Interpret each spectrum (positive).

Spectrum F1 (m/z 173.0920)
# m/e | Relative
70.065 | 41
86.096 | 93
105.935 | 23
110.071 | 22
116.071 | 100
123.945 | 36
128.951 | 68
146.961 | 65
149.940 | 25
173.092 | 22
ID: Likely Glycyl-L-proline, NCC(=O)N1CCCC1C(=O)O or a close isomer (C7H12N2O3, [M+H]+). tR 0.4 min.

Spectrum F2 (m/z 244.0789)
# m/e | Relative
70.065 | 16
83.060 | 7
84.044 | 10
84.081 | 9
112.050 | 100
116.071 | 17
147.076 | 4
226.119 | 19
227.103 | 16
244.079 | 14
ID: The ion is C8H15NNaO6+. This scan alone may not settle the call. tR 0.3 min.

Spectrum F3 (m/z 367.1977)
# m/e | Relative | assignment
70.065 | 74 | C4H8N+
116.071 | 9 | C5H10NO2+
126.055 | 7 | C6H8NO2+
127.087 | 100 | C6H11N2O+
155.081 | 78 | C7H11N2O2+
173.092 | 9 | C7H13N2O3+
213.123 | 59 | C10H17N2O3+
252.134 | 19 | C12H18N3O3+
270.145 | 9 | C12H20N3O4+
367.198 | 12 | precursor
ID: [M+H]+ of C17H26N4O5; a weak lead is NCC(=O)N1CCCC1C(=O)N1CCCC1C(=O)N1CCCC1C(=O)O or something close to it. Likely class: Polypeptides. (p = 0.65). tR 0.4 min.
Structure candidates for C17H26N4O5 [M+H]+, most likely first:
NCC(=O)N1CCCC1C(=O)N1CCCC1C(=O)N1CCCC1C(=O)O: 0.65
not listed: 0.35

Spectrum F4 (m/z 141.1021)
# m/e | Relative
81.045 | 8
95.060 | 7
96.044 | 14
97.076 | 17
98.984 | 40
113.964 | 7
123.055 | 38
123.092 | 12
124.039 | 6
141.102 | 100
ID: Ion formula probably C7H13N2O+. tR 0.3 min.

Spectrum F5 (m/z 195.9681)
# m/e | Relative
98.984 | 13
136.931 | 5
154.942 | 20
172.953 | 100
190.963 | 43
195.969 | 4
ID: Likely inorganic or metal-containing ion. This scan alone may not settle the call. (p = 0.78). tR 0.3 min.

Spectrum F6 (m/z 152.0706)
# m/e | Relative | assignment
80.050 | 3 | C5H6N+
100.024 | 5 | 
105.003 | 3 | 
106.065 | 2 | C7H8N+
107.073 | 4 | C7H9N+•
108.044 | 14 | C6H6NO+
128.019 | 8 | 
129.020 | 3 | 
134.060 | 8 | C8H8NO+
152.071 | 100 | precursor
ID: C8H10NO2+; most likely C8H9NO2 as [M+H]+. No structure assigned. (p = 0.81). tR 0.3 min.

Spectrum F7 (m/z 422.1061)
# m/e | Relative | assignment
70.065 | 3 | C4H8N+
85.029 | 12 | C4H5O2+
97.028 | 5 | C5H5O2+
98.984 | 16 | C2H4KO2+
114.066 | 2 | 
116.071 | 3 | C5H10NO2+
127.039 | 5 | C6H7O3+
132.076 | 1 | 
145.050 | 8 | C6H9O4+
422.106 | 100 | precursor
ID: Likely Gal.beta.1-4GlcNAc, CC(=O)NC1C(O)OC(CO)C(OC2OC(CO)C(O)C(O)C2O)C1O or a close isomer (C14H25NO11, [M+K]+). Likely class: Organooxygen compounds. Another ion of the same compound would help confirm this. (p = 0.83). tR 0.3 min.

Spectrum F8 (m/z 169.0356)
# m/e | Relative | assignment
98.035 | 3 | C3H4N3O+
99.019 | 2 | C3H3N2O2+
109.076 | 2 | 
123.092 | 8 | 
126.030 | 22 | C4H4N3O2+
141.041 | 22 | C4H5N4O2+
144.041 | 2 | 
151.087 | 23 | 
152.009 | 7 | 
169.036 | 100 | precursor
ID: C5H5N4O3+; most likely C5H4N4O3 as [M+H]+. No structure assigned. This scan alone may not settle the call. (p = 0.88). tR 0.4 min.
Structure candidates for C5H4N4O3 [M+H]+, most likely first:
Uric acid, O=c1[nH]c(=O)c2[nH]c(O)nc2[nH]1: 0.21
2,4-dihydro-1H-pyrazolo[4,3-d]pyrimidine-3,5,7-trione, O=c1[nH]c(=O)c2[nH][nH]c(=O)c2[nH]1: 0.03
not listed: 0.76

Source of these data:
Sample origin: Homo sapiens
Mass spectrometer: Q Exactive
Time: 10:00 h
Extract: 80% methanol
Material: saliva
Title: SEED - Saliva Dataset
Keywords: saliva, human, SEED
